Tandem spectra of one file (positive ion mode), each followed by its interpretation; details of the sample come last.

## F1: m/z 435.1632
Peak: 435.1659 / 100 (precursor); Peak: 417.1533 / 6 (C22H25O8+ (loss of H2O)); Peak: 403.1378 / 7 (C21H23O8+ (loss of CH4O)); Peak: 373.1611 / 5
Peak: 371.1874 / 5; Peak: 357.1721 / 6; Peak: 357.1331 / 7 (C20H21O6+ (loss of C2H6O3)); Peak: 353.1371 / 6
Peak: 329.1371 / 6; Peak: 329.1010 / 5; Peak: 297.0774 / 6; Peak: 283.1338 / 5 (C18H19O3+)
Peak: 241.1210 / 5; Peak: 137.0594 / 5 (C8H9O2+); Peak: 109.0652 / 5 (C7H9O+); Peak: 99.0436 / 5 (C5H7O2+)
Peak: 95.0494 / 5 (C6H7O+); Peak: 89.0598 / 9 (C4H9O2+)
Interpretation: Tentative composition C22H27O9+. This scan alone may not settle the call. RT = 357 s

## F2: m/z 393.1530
Peak: 393.1531 / 100 (precursor); Peak: 375.1839 / 7; Peak: 375.1408 / 10; Peak: 361.1290 / 4 (C19H21O7+ (loss of CH4O))
Peak: 357.1334 / 3 (C20H21O6+ (loss of 2 H2O)); Peak: 347.1489 / 4 (C19H23O6+ (loss of CH2O2)); Peak: 333.1338 / 4 (C18H21O6+ (loss of C2H4O2)); Peak: 315.1608 / 4
Peak: 315.1235 / 6 (C18H19O5+ (loss of C2H6O3)); Peak: 315.0896 / 3; Peak: 297.1126 / 3 (C18H17O4+ (loss of C2H8O4)); Peak: 287.1286 / 4 (C17H19O4+)
Peak: 273.1140 / 3; Peak: 269.1179 / 4 (C17H17O3+); Peak: 255.1382 / 4 (C17H19O2+); Peak: 245.1188 / 4
Peak: 227.1067 / 4 (C15H15O2+); Peak: 213.0921 / 3
Interpretation: The ion is C20H25O8+. This scan alone may not settle the call. RT = 374 s

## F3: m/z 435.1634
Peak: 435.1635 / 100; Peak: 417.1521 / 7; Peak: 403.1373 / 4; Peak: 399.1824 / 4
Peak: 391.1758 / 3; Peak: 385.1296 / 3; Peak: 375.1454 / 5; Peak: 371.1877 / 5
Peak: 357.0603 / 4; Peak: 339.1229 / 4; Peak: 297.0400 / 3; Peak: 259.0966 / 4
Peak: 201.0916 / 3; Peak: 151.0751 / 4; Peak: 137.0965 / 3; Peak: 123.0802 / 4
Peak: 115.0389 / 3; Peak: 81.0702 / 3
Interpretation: Tentative composition C22H27O9+. This scan alone may not settle the call. RT = 372 s

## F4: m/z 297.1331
Peak: 297.1323 / 100 (precursor); Peak: 279.1228 / 57 (C15H19O5+ (loss of H2O)); Peak: 265.1070 / 51 (C14H17O5+ (loss of CH4O)); Peak: 251.1277 / 56 (C14H19O4+ (loss of CH2O2))
Peak: 250.9387 / 71; Peak: 247.0971 / 34 (C14H15O4+ (loss of CH6O2)); Peak: 237.1123 / 79 (C13H17O4+ (loss of C2H4O2)); Peak: 233.1169 / 46 (C14H17O3+ (loss of CH2O2 + H2O))
Peak: 232.9284 / 66; Peak: 219.1017 / 86 (C13H15O3+ (loss of C2H6O3)); Peak: 205.1222 / 44 (C13H17O2+ (loss of C2H4O4)); Peak: 205.0859 / 45 (C12H13O3+ (loss of C3H8O3))
Peak: 191.1064 / 48 (C12H15O2+); Peak: 177.0907 / 57 (C11H13O2+); Peak: 173.0957 / 44 (C12H13O+); Peak: 159.0805 / 46 (C11H11O+)
Peak: 145.1010 / 35 (C11H13+); Peak: 131.0854 / 32 (C10H11+)
Interpretation: Ion C15H21O6+, likely [M+H]+ of C15H20O6; structure open. RT = 355 s

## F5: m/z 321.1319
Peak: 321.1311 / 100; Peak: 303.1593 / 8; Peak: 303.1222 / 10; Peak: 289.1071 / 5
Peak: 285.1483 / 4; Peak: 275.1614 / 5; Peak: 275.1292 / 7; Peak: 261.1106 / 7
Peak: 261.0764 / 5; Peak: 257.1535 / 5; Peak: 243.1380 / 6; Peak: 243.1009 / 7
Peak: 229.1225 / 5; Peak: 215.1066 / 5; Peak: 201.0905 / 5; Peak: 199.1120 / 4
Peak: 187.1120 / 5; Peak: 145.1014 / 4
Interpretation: Mass differences fit H2O to 303.1222, C2H4O2 to 261.1106. Low-mass fragments fit 145.1014 C11H13+. RT = 368 s

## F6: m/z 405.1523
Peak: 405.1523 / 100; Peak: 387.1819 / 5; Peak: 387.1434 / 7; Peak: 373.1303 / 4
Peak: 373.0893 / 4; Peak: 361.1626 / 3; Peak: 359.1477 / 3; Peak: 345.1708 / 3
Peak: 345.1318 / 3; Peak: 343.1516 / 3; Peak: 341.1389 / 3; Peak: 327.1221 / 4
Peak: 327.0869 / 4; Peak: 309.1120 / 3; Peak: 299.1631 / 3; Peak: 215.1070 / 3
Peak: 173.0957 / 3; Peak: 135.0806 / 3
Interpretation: Tentative composition C19H26NaO8+. This ion alone may not settle the call. RT = 354 s

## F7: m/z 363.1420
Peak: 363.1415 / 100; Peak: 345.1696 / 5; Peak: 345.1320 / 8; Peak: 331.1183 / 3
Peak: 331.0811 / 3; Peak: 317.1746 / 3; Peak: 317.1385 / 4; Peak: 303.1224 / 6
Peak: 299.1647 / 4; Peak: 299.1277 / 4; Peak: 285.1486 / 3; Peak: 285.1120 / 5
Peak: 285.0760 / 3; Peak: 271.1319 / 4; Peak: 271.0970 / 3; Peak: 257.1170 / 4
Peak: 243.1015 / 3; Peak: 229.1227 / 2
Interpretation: Mass differences fit H2O to 345.1320. RT = 354 s

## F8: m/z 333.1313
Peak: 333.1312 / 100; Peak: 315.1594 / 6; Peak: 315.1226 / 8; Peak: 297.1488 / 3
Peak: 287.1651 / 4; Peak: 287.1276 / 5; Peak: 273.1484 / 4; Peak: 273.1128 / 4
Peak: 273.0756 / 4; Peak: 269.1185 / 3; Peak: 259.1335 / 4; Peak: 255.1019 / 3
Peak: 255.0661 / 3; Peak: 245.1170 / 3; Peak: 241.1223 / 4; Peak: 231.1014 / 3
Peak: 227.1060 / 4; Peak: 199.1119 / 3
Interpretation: Unknown. RT = 367 s

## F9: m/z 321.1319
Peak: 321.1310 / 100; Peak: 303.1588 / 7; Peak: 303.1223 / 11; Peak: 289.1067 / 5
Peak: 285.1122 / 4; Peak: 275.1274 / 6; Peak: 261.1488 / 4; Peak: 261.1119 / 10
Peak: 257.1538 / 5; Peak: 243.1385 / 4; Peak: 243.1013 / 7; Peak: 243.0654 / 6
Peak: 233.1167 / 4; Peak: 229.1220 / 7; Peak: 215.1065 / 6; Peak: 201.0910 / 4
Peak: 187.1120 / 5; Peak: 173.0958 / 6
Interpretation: Mass differences fit H2O to 303.1223, CH4O to 289.1067, CH2O2 to 275.1274, C2H4O2 to 261.1119. Low-mass fragments fit 173.0958 C12H13O+. RT = 349 s

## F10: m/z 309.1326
Peak: 309.1315 / 100 (precursor); Peak: 291.1590 / 14; Peak: 291.1228 / 22 (C16H19O5+ (loss of H2O)); Peak: 277.1068 / 17 (C15H17O5+ (loss of CH4O))
Peak: 263.1275 / 16 (C15H19O4+ (loss of CH2O2)); Peak: 259.0969 / 10 (C15H15O4+ (loss of CH6O2)); Peak: 249.1113 / 24 (C14H17O4+ (loss of C2H4O2)); Peak: 245.1167 / 15 (C15H17O3+ (loss of CH2O2 + H2O))
Peak: 231.1021 / 28 (C14H15O3+ (loss of C2H6O3)); Peak: 217.1227 / 15 (C14H17O2+ (loss of C2H4O4)); Peak: 217.0861 / 14 (C13H13O3+ (loss of C3H8O3)); Peak: 203.1063 / 26 (C13H15O2+)
Peak: 189.0908 / 21 (C12H13O2+); Peak: 185.0963 / 12 (C13H13O+); Peak: 175.1119 / 12 (C12H15O+); Peak: 175.0753 / 11 (C11H11O2+)
Peak: 161.0960 / 13 (C11H13O+); Peak: 147.0804 / 11 (C10H11O+)
Interpretation: Ion C16H21O6+, likely [M+H]+ of C16H20O6; structure open. RT = 350 s

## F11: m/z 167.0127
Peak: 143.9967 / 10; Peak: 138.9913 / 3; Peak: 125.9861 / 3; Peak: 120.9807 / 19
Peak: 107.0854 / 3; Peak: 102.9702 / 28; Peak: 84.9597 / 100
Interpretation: Likely inorganic or metal-containing ion. RT = 369 s

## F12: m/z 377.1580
Peak: 377.1584 / 100 (precursor); Peak: 359.1486 / 14 (C20H23O6+ (loss of H2O)); Peak: 359.1109 / 6; Peak: 345.1342 / 4 (C19H21O6+ (loss of CH4O))
Peak: 345.0969 / 5; Peak: 331.1538 / 5 (C19H23O5+ (loss of CH2O2)); Peak: 317.1386 / 7 (C18H21O5+ (loss of C2H4O2)); Peak: 317.1043 / 4
Peak: 313.1433 / 8 (C19H21O4+ (loss of CH2O2 + H2O)); Peak: 299.1276 / 6 (C18H19O4+ (loss of C2H6O3)); Peak: 299.0914 / 4 (C17H15O5+ (loss of C3H10O2)); Peak: 299.0553 / 4
Peak: 289.1422 / 5; Peak: 271.1329 / 7 (C17H19O3+); Peak: 257.1177 / 5 (C16H17O3+); Peak: 253.0867 / 4
Peak: 229.0864 / 4 (C14H13O3+); Peak: 137.0592 / 4 (C8H9O2+)
Interpretation: Ion C20H25O7+, likely [M+H]+ of C20H24O7; structure open. RT = 351 s

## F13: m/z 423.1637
Peak: 423.1663 / 100 (precursor); Peak: 405.1983 / 5; Peak: 405.1535 / 10 (C21H25O8+ (loss of H2O)); Peak: 391.1377 / 7 (C20H23O8+ (loss of CH4O))
Peak: 377.1613 / 4; Peak: 373.1678 / 4; Peak: 363.1433 / 6 (C19H23O7+ (loss of C2H4O2)); Peak: 345.1325 / 6 (C19H21O6+ (loss of C2H6O3))
Peak: 327.1595 / 5 (C20H23O4+ (loss of CH4O5)); Peak: 327.1231 / 6 (C19H19O5+ (loss of C2H8O4)); Peak: 299.1279 / 6 (C18H19O4+); Peak: 285.1120 / 6 (C17H17O4+)
Peak: 271.0971 / 4 (C16H15O4+); Peak: 239.1075 / 4 (C16H15O2+); Peak: 207.1017 / 4 (C12H15O3+); Peak: 189.0910 / 5 (C12H13O2+)
Peak: 163.0746 / 4 (C10H11O2+); Peak: 137.0592 / 5 (C8H9O2+)
Interpretation: Ion C21H27O9+, likely [M+H]+ of C21H26O9; structure open. This scan alone may not settle the call. RT = 362 s

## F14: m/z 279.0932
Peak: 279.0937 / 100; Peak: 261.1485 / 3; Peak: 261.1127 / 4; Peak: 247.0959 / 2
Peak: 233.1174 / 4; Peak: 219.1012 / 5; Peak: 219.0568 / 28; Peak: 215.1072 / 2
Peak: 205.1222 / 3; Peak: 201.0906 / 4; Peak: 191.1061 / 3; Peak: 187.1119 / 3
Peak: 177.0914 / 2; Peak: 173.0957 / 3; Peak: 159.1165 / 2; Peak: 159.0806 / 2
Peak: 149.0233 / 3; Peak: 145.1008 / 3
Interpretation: Tentative composition C18H16OP+. This scan alone may not settle the call. RT = 348 s

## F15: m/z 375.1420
Peak: 375.1413 / 100 (precursor); Peak: 357.1699 / 4; Peak: 357.1321 / 4; Peak: 357.0948 / 3
Peak: 343.1189 / 3; Peak: 343.0794 / 3; Peak: 331.1518 / 4 (C17H24NaO5+ (loss of CO2)); Peak: 329.1743 / 3
Peak: 329.1386 / 3; Peak: 325.0685 / 3; Peak: 315.1224 / 4 (C18H19O5+ (loss of H5NaO2)); Peak: 311.1280 / 3
Peak: 297.1100 / 3 (C16H18NaO4+ (loss of C2H6O3)); Peak: 297.0784 / 3; Peak: 269.1539 / 3; Peak: 241.1224 / 3 (C16H17O2+)
Peak: 219.1015 / 3 (C13H15O3+); Peak: 199.1113 / 3 (C14H15O+)
Interpretation: Ion C18H24NaO7+, likely [M+Na]+ of C18H24O7; structure open. This ion alone may not settle the call. RT = 363 s

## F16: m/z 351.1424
Peak: 351.1418 / 100 (precursor); Peak: 333.1700 / 9; Peak: 333.1322 / 10; Peak: 319.1174 / 7 (C17H19O6+ (loss of CH4O))
Peak: 305.1383 / 7 (C17H21O5+ (loss of CH2O2)); Peak: 291.1230 / 8 (C16H19O5+ (loss of C2H4O2)); Peak: 287.1648 / 5; Peak: 287.1277 / 7 (C17H19O4+ (loss of CH2O2 + H2O))
Peak: 273.1121 / 8 (C16H17O4+ (loss of C2H6O3)); Peak: 259.1327 / 4 (C16H19O3+ (loss of C2H4O4)); Peak: 255.1013 / 5 (C16H15O3+ (loss of C2H8O4)); Peak: 245.1176 / 8 (C15H17O3+)
Peak: 231.1011 / 6 (C14H15O3+); Peak: 217.0853 / 6 (C13H13O3+); Peak: 213.0908 / 6 (C14H13O2+); Peak: 199.1122 / 5 (C14H15O+)
Peak: 189.0907 / 5 (C12H13O2+); Peak: 185.0961 / 4 (C13H13O+)
Interpretation: Ion C18H23O7+, likely [M+H]+ of C18H22O7; structure open. RT = 352 s

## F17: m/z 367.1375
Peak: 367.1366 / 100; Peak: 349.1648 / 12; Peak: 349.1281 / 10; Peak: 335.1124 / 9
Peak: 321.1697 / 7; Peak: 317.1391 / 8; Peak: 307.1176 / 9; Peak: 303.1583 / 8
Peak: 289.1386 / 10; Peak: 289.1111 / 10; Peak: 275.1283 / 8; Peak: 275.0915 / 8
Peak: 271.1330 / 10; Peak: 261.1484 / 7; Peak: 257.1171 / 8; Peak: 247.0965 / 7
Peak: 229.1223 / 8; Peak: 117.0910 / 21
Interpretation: Mass differences fit H2O to 349.1281, CH4O to 335.1124, C2H4O2 to 307.1176. Low-mass fragments fit 117.0910 C6H13O2+. RT = 373 s

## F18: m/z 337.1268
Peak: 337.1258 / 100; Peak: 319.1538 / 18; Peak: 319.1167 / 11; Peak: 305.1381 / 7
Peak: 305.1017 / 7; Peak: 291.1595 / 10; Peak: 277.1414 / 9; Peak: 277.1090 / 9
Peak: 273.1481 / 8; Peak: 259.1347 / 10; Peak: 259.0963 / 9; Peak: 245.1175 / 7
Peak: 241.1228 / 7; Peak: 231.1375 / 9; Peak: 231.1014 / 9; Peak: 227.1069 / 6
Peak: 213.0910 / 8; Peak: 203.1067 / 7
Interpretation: Mass differences fit H2O to 319.1167, CH4O to 305.1017. RT = 368 s

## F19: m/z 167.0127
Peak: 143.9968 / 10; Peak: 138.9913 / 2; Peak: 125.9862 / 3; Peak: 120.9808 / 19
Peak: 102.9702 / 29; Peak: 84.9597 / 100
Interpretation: Likely inorganic or metal-containing ion. RT = 350 s

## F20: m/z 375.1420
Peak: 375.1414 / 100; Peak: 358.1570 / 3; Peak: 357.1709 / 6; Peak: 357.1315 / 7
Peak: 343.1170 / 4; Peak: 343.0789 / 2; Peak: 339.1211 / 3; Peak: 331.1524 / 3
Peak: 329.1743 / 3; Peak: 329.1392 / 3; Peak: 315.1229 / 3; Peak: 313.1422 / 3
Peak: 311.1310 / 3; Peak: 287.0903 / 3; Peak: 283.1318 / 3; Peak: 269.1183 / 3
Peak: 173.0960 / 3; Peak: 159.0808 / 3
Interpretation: Tentative composition C18H24NaO7+. This ion alone may not settle the call. RT = 372 s

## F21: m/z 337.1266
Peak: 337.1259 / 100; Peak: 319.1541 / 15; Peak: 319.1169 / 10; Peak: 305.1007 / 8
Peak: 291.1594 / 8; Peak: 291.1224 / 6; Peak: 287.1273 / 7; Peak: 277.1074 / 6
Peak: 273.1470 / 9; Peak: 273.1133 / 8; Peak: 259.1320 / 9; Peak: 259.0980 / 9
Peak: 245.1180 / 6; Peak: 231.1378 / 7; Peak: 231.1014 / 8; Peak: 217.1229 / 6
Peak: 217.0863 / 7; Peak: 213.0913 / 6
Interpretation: Mass differences fit H2O to 319.1169, CH4O to 305.1007, CH2O2 to 291.1224. RT = 348 s

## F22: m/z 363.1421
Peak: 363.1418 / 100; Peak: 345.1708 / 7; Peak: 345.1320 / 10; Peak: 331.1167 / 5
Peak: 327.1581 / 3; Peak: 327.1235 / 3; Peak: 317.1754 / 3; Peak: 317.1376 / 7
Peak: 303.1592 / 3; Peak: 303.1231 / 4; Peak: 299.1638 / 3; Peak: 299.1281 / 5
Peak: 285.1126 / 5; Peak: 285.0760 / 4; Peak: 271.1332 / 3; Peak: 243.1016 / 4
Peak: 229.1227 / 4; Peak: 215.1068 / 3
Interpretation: Mass differences fit H2O to 345.1320, CH4O to 331.1167, CH2O2 to 317.1376. RT = 348 s

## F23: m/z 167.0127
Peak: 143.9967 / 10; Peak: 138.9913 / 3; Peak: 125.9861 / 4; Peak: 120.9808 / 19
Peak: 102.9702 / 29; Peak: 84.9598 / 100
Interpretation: Likely inorganic or metal-containing ion. RT = 363 s

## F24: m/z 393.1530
Peak: 393.1525 / 100 (precursor); Peak: 375.1814 / 6; Peak: 375.1412 / 10; Peak: 361.1277 / 7 (C19H21O7+ (loss of CH4O))
Peak: 361.0903 / 4; Peak: 357.1703 / 3; Peak: 347.1842 / 4; Peak: 347.1489 / 4 (C19H23O6+ (loss of CH2O2))
Peak: 331.1526 / 4; Peak: 329.1398 / 4; Peak: 315.1232 / 6 (C18H19O5+ (loss of C2H6O3)); Peak: 315.0861 / 4 (C17H15O6+ (loss of C3H10O2))
Peak: 297.1122 / 5 (C18H17O4+ (loss of C2H8O4)); Peak: 287.1273 / 5 (C17H19O4+); Peak: 269.1170 / 5 (C17H17O3+); Peak: 227.1071 / 4 (C15H15O2+)
Peak: 161.0960 / 3 (C11H13O+); Peak: 150.0266 / 4
Interpretation: The ion is C20H25O8+. This scan alone may not settle the call. RT = 355 s

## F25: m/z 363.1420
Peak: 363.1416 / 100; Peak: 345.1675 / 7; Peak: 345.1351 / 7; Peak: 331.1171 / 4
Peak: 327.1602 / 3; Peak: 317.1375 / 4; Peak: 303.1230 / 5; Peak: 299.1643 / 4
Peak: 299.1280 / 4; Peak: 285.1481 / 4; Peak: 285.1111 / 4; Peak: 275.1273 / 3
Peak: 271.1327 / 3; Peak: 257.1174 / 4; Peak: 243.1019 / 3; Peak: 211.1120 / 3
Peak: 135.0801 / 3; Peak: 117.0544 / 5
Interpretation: Mass differences fit CH4O to 331.1171, CH2O2 to 317.1375. Low-mass fragments fit 135.0801 C9H11O+, 117.0544 C5H9O3+. RT = 366 s

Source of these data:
Source given for the study: environmental samples
Instrument: Q Exactive
Method: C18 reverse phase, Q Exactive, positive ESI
Extract: solid phase extraction (PPL), methanol
Material: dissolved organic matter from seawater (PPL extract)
Project: Lab ETNP 2017 and 2018
Accession: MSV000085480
